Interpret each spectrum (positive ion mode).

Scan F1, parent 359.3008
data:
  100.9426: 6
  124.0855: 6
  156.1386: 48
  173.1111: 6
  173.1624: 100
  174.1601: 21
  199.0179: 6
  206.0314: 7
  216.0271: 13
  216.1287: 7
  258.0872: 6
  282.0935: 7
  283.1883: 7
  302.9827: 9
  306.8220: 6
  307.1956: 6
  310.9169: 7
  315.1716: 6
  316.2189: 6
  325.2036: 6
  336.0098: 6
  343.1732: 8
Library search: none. Formula: undetermined. Fragments with one fitting formula: 174.1601 C8H20N3O+, 156.1386 C9H18NO+. Retention 0.7 min.

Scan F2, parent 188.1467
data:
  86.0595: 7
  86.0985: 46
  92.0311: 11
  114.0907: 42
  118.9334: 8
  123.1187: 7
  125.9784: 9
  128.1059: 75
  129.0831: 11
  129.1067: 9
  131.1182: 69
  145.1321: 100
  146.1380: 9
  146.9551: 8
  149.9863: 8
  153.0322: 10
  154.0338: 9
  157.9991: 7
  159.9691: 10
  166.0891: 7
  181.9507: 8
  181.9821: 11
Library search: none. Formula: undetermined. Retention 0.7 min.

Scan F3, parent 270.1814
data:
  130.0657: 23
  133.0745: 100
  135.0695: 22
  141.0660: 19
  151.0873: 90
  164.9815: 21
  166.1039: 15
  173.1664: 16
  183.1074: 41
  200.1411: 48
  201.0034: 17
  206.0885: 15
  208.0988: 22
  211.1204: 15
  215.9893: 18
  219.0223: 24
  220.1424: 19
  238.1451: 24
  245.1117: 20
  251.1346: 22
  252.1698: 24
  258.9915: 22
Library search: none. Ranked ion formulas (unconfirmed): C13H24N3O3+ (43% of fragment height). Top candidate: [M+H]+ of C13H23N3O3. If C13H24N3O3+: assigned ions: 252.1698 C13H22N3O2+, 220.1424 C12H18N3O+, 151.0873 C8H11N2O+, 141.0660 C6H9N2O2+, 133.0745 C8H9N2+, 130.0657 C9H8N+. Losses from the precursor: H2O to 252.1698. Retention 0.7 min.

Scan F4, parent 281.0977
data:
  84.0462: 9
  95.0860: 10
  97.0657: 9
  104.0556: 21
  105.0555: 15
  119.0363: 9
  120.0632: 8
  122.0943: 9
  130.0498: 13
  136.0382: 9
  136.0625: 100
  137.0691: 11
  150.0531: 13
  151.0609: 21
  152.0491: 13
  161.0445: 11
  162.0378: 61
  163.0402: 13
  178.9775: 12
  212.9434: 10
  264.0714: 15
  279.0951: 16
C10H13N6O4+; most likely C10H12N6O4 as [M+H]+. No structure assigned. A better scan would help confirm this. Retention 0.9 min.
Peak formulas, by exact mass: m/z 264.0714 C10H10N5O4+ loss of NH3 | m/z 161.0445 C7H5N4O+ | m/z 151.0609 C6H7N4O+ | m/z 136.0382 C7H6NO2+ | m/z 130.0498 C5H8NO3+ | m/z 105.0555 C4H9O3+ | m/z 97.0657 C6H9O+

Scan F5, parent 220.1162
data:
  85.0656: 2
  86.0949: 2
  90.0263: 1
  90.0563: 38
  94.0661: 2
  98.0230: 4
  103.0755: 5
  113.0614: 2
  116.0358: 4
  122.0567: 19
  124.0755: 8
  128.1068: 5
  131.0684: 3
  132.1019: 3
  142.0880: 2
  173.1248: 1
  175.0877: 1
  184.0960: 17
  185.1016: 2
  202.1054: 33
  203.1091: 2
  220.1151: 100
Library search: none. Formula: undetermined. Losses from the precursor: H2O to 202.1054. Fragments with one fitting formula: 94.0661 C6H8N+. Retention 0.6 min.

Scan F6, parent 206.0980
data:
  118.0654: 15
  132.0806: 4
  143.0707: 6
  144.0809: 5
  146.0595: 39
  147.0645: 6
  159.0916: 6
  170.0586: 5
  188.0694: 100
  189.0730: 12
Ion formula probably C15H12N+. May be an in-source fragment. Some main peaks are unassigned, so the spectrum may be mixed. Retention 0.9 min.

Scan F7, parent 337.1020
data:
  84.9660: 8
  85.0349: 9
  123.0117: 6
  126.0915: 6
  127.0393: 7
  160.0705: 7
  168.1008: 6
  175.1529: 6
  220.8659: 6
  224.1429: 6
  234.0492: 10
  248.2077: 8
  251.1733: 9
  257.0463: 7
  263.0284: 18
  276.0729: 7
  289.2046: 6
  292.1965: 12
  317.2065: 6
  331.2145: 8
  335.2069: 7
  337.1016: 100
Ion formula probably C18H18NaO5+. Another ion of the same compound would help confirm this. Retention 0.7 min.

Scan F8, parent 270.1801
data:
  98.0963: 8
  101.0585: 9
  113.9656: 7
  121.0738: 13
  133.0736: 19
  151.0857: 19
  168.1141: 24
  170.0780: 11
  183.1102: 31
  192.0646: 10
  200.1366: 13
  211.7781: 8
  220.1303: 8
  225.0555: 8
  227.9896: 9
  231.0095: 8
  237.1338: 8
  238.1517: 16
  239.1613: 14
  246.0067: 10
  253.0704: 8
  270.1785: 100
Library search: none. Formula: undetermined. Losses from the precursor: CH4O to 238.1517. Fragments with one fitting formula: 98.0963 C6H12N+. Retention 0.6 min.

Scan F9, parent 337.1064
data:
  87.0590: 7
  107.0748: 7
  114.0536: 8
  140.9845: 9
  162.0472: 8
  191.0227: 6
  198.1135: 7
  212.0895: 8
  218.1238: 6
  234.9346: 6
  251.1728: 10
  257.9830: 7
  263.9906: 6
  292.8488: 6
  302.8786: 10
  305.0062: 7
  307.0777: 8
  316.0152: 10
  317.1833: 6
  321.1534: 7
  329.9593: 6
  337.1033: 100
Ion formula probably C18H18NaO5+. Another ion of the same compound would help confirm this. Retention 0.8 min.

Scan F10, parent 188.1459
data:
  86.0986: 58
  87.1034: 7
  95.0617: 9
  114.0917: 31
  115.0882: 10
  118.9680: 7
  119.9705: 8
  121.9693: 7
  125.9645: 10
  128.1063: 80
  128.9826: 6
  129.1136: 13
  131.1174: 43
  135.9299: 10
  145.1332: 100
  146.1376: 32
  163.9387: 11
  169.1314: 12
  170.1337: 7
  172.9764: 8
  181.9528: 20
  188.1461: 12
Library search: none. Formula: undetermined. Retention 0.8 min.

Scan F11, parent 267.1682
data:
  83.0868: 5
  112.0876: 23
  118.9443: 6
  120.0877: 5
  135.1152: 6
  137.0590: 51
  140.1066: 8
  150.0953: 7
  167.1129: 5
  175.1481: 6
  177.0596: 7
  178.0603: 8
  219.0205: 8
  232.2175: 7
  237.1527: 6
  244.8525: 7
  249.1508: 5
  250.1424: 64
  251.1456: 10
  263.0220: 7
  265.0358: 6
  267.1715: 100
C14H23N2O3+; most likely C14H22N2O3 as [M+H]+. No structure assigned. A better scan would help confirm this. Retention 1.0 min.
Peak formulas, by exact mass: m/z 267.1715 C14H23N2O3+ precursor | m/z 250.1424 C14H20NO3+ loss of NH3 | m/z 175.1481 C13H19+ loss of CH4N2O3 | m/z 140.1066 C8H14NO+ | m/z 137.0590 C8H9O2+ | m/z 135.1152 C10H15+
Ranked candidates for C14H22N2O3 [M+H]+: COc1cc(CCC(=O)NCCCCN)ccc1O 0.12 | N-(5-aminopentyl)-3-(3,4-dihydroxyphenyl)propanamide, NCCCCCNC(=O)CCc1ccc(O)c(O)c1 0.03 | other 0.85

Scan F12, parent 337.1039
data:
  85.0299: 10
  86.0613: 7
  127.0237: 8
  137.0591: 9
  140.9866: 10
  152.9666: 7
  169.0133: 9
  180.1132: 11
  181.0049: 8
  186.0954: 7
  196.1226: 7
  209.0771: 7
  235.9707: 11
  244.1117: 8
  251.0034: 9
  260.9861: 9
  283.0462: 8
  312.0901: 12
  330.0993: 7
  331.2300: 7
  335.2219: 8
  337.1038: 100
Composition C18H18NaO5+; not identified further. Another ion of the same compound would help confirm this. Retention 0.7 min.

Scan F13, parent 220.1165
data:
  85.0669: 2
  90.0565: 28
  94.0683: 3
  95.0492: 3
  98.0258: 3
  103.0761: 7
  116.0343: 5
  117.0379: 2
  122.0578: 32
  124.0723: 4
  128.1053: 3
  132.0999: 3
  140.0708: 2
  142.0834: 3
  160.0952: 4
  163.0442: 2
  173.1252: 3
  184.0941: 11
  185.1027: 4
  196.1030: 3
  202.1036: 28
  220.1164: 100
Composition C9H18NO5+; not identified further. A better scan would help confirm this. Retention 0.6 min.

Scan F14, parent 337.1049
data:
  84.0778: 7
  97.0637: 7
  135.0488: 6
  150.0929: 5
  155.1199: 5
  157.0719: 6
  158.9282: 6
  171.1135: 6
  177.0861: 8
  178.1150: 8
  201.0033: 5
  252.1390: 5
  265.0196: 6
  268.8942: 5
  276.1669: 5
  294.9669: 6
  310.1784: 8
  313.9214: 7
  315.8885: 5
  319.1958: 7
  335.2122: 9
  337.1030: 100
Ion formula probably C18H18NaO5+. Another ion of the same compound would help confirm this. Retention 0.8 min.

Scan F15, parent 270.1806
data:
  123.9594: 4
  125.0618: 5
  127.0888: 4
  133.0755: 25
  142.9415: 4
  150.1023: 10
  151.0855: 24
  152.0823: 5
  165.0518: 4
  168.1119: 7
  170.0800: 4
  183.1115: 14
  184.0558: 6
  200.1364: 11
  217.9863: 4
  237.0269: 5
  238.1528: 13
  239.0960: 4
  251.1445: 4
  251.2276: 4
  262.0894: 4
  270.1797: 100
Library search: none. Ranked ion formulas (unconfirmed): C13H24N3O3+ (51% of fragment height). Top candidate: [M+H]+ of C13H23N3O3. If C13H24N3O3+: fragments: 238.1528 C12H20N3O2+, 183.1115 C9H15N2O2+, 170.0800 C8H12NO3+, 168.1119 C8H14N3O+, 152.0823 C7H10N3O+, 151.0855 C8H11N2O+, 150.1023 C8H12N3+, 133.0755 C8H9N2+. Losses from the precursor: CH4O to 238.1528. Retention 0.7 min.

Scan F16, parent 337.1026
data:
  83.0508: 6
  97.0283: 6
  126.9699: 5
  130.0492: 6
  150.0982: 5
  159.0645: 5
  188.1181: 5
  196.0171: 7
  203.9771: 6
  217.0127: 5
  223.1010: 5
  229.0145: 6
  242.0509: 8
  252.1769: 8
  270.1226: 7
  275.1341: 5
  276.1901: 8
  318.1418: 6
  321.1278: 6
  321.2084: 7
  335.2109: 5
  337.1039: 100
Ion formula probably C18H18NaO5+. Another ion of the same compound would help confirm this. Retention 0.7 min.

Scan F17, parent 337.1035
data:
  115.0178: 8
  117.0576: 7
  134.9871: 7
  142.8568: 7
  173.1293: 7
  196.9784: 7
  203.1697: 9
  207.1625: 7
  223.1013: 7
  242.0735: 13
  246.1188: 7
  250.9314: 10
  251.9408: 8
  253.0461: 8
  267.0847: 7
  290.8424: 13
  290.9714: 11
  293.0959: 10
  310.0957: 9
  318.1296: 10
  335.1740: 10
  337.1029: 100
Ion formula probably C18H18NaO5+. Another ion of the same compound would help confirm this. Retention 0.9 min.

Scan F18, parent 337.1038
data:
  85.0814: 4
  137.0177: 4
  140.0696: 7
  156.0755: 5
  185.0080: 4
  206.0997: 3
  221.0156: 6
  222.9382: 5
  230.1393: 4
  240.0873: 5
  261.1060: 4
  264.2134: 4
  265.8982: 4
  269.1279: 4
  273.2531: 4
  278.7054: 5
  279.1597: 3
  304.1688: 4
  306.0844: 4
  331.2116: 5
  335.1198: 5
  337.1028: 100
Ion formula probably C18H18NaO5+. Another ion of the same compound would help confirm this. Retention 0.6 min.

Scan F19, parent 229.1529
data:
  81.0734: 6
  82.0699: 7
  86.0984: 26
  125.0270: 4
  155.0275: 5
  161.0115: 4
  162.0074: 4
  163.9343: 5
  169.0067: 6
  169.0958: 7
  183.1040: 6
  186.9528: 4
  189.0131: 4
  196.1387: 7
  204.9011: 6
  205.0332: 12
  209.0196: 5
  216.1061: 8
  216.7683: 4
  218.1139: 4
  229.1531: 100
Composition C11H21N2O3+; not identified further. A better scan would help confirm this. Retention 0.8 min.

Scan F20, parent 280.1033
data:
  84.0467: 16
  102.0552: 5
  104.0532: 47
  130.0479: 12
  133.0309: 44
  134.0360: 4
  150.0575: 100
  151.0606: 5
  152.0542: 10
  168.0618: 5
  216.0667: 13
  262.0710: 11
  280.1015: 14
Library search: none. Ranked ion formulas (unconfirmed): C11H22NO3S2+ (56% of fragment height). Retention 0.6 min.

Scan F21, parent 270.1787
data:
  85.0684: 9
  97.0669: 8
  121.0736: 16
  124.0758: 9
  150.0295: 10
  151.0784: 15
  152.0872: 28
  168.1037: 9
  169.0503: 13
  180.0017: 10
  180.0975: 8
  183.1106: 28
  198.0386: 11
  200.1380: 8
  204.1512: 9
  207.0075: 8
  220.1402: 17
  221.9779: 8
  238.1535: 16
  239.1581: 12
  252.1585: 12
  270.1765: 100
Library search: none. Formula: undetermined. Retention 0.6 min.

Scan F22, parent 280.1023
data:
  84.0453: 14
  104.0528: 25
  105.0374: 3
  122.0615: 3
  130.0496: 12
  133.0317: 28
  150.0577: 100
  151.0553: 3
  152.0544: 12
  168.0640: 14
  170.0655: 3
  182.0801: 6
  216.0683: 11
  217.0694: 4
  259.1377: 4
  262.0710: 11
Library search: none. Formula: undetermined. Fragments with one fitting formula: 130.0496 C5H8NO3+, 84.0453 C4H6NO+. Retention 0.6 min.

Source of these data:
Organism: Homo sapiens
Acquired on: impact
Study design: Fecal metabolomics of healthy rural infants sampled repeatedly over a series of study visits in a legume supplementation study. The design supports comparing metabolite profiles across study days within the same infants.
Extract: ethanol-water (9:1)
Material: feces
Time: day 0
Clinical group: healthy
Method: C18 reverse phase, ESI positive, Maxis Impact HD
Data set: Malawi Legume Study
